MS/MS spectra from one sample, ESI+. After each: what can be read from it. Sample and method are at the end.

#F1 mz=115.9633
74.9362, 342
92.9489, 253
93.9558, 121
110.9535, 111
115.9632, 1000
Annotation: Reads as inorganic or metal-containing ion. This scan alone may not settle the call. Retention 704 s.

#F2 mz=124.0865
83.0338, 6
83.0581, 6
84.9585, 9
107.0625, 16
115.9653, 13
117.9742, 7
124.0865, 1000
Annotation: Ion formula C6H10N3+; adduct and structure open. This scan alone may not settle the call. Retention 704 s.

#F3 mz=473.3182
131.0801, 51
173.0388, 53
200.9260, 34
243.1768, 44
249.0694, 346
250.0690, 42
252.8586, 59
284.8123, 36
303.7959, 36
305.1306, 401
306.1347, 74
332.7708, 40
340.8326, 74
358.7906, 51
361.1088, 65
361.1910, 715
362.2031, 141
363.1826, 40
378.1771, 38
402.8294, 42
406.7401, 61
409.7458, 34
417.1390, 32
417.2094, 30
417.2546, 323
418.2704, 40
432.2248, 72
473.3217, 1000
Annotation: Formula candidates: C24H51NaO3PS+, score 0.20. Precursor loses C4H8 to 417.2546. Retention 689 s.

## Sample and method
Sample origin: Citrus sinensis
Mass spectrometer: maXis 4G
Preparation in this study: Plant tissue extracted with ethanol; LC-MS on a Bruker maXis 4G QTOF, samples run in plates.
This injection: material: Budwood; strain: Hamlin
Title: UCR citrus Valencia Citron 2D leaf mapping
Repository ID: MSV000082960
